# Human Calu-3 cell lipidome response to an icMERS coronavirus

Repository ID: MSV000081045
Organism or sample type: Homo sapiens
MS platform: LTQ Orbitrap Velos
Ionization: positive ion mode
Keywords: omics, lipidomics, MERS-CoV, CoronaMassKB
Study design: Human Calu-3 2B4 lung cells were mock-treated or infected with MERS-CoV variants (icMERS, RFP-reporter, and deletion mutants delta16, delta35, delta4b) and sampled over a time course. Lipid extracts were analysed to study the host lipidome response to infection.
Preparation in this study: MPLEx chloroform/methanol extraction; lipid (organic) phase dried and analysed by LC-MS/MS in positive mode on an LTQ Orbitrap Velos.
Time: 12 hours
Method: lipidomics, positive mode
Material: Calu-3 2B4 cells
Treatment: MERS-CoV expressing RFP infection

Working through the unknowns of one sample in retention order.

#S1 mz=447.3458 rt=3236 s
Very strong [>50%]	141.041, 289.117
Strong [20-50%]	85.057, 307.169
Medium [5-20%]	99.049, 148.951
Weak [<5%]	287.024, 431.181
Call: Tentative composition C28H47O4+. A better scan would help confirm this. Some main peaks are unassigned, so the spectrum may be mixed.

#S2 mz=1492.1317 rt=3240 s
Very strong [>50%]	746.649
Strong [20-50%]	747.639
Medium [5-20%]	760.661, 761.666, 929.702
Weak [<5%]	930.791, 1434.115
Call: Tentative composition C82H161N2O16P2+. Another ion of the same compound would help confirm this. Some main peaks are unassigned, so the spectrum may be mixed.

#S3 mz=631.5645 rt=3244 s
Very strong [>50%]	95.085 [C7H11+], 341.305 [C21H41O3+], 631.565 [C41H75O4+ precursor]
Strong [20-50%]	109.101 [C8H13+]
Medium [5-20%]	97.065 [C6H9O+], 97.101 [C7H13+], 107.085 [C8H11+], 111.117 [C8H15+], 121.101 [C9H13+], 123.117 [C9H15+], 133.101 [C10H13+], 135.117 [C10H15+], 137.132 [C10H17+], 147.117 [C11H15+], 161.132 [C12H17+], 267.268 [C18H35O+], 273.257 [C20H33+], 395.316 [C24H43O4+]
Call: Likely formula C41H76O5 ([M+H-H2O]+, ion C41H75O4+). Likely class: Glycerolipids. (p = 0.91)

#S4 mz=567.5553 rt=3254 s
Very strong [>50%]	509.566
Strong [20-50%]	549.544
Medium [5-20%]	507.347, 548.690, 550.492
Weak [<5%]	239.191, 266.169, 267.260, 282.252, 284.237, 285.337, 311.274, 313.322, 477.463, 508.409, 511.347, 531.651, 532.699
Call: Reads as inorganic or metal-containing ion. A better scan would help confirm this. (p = 0.78)

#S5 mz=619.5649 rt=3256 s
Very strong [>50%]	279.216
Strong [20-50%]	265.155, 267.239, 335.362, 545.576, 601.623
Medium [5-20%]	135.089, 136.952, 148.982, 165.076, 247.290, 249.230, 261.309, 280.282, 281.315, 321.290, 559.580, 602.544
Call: Tentative composition C40H75O4+. A better scan would help confirm this. Some main peaks are unassigned, so the spectrum may be mixed.

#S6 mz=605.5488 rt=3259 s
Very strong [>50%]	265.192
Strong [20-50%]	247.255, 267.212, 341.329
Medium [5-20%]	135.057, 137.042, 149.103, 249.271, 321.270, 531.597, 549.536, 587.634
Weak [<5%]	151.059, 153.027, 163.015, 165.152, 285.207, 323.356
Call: Composition C39H73O4+; not identified further. A better scan would help confirm this. Some main peaks are unassigned, so the spectrum may be mixed.

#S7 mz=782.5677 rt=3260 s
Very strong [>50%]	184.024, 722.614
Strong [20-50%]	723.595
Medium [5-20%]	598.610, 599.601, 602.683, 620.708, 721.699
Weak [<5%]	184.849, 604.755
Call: [M+H]+ of PC 36:4, C44H80NO8P.

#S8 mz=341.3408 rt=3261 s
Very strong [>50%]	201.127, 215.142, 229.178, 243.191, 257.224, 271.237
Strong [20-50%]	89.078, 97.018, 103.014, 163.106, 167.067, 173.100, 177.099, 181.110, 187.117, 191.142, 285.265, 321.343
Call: Tentative composition C22H45O2+. Some main peaks are unassigned, so the spectrum may be mixed.

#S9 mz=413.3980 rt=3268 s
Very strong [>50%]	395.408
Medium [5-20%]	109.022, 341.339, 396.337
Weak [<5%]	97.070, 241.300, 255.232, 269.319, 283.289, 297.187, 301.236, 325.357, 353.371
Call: Tentative composition C26H53O3+. A better scan would help confirm this. Some main peaks are unassigned, so the spectrum may be mixed.

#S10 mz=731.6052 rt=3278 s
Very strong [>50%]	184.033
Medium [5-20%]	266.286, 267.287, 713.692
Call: Composition C41H84N2O6P+; not identified further. A better scan would help confirm this. Some main peaks are unassigned, so the spectrum may be mixed.

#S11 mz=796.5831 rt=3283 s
Very strong [>50%]	184.029 [C8H9O3P+•]
Strong [20-50%]	736.643
Medium [5-20%]	655.623, 737.624
Weak [<5%]	184.928, 186.027, 612.659, 735.640
Call: Tentative composition C45H83NO8P+. Likely class: Glycerophospholipids. A better scan would help confirm this. (p = 0.80)

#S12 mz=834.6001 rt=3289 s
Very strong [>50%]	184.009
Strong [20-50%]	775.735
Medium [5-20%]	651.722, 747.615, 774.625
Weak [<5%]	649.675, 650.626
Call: Tentative composition C48H85NO8P+.

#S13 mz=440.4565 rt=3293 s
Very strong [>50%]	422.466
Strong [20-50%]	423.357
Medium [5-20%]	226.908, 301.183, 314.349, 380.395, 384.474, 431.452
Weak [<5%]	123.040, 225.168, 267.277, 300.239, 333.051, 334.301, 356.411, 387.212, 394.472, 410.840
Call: Tentative composition C27H58N3O+. A better scan would help confirm this. Some main peaks are unassigned, so the spectrum may be mixed.

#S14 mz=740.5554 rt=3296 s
Very strong [>50%]	146.982 [C2H5NaO4P+], 535.508, 681.482 [C37H71NaO7P+ (C3H9N lost)]
Strong [20-50%]	557.490
Medium [5-20%]	184.073, 740.557 [C40H80NNaO7P+ precursor]
Weak [<5%]	237.221
Call: A weak lead: PC O-32:1, C40H80NO7P, [M+Na]+. (p = 0.55)

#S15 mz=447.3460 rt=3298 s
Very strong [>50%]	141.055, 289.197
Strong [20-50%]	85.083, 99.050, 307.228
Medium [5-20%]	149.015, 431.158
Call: Likely formula C28H46O4 ([M+H]+, ion C28H47O4+). Some main peaks are unassigned, so the spectrum may be mixed.

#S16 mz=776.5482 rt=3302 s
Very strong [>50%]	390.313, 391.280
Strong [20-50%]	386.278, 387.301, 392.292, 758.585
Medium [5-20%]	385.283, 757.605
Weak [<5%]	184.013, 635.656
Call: Tentative composition C45H77NO7P+. What was isolated is the M+2 isotope of that ion.

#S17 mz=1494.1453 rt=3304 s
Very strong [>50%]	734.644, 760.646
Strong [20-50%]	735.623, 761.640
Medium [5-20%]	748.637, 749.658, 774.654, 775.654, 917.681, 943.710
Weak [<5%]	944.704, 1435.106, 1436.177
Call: Tentative composition C80H164N2NaO16P2+. Another ion of the same compound would help confirm this. Some main peaks are unassigned, so the spectrum may be mixed.

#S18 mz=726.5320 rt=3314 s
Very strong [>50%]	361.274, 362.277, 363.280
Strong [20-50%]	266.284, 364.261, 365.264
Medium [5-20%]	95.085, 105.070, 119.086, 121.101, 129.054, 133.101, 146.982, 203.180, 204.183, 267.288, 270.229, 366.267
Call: Tentative composition C41H75NO7P+. What was isolated is the M+2 isotope of that ion. (p = 0.83)

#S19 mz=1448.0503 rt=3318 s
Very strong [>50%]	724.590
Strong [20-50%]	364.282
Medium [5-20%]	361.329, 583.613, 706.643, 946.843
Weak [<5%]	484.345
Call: Tentative composition C82H149N2O14P2+. Another ion of the same compound would help confirm this. Some main peaks are unassigned, so the spectrum may be mixed.

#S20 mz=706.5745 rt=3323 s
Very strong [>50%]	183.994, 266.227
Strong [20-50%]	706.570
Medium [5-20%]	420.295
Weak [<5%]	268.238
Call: Tentative composition C39H81NO7P+. A better scan would help confirm this.

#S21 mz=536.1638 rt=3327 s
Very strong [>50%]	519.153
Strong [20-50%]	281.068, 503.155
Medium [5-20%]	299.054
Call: Reads as siloxane background ion. A better scan would help confirm this. (p = 0.93)

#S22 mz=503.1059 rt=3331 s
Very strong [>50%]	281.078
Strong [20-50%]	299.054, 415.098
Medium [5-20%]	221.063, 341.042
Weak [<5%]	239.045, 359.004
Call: Reads as siloxane background ion. A better scan would help confirm this. (p = 0.93)

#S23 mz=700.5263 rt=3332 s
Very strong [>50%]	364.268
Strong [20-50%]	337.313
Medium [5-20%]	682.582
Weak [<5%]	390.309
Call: Tentative composition C39H75NO7P+.

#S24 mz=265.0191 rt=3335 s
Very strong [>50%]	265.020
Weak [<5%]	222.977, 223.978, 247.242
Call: Reads as inorganic or metal-containing ion. A better scan would help confirm this. (p = 0.78)

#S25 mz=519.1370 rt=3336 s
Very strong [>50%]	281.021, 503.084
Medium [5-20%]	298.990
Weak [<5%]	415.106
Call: Reads as siloxane background ion. A better scan would help confirm this. (p = 0.93)
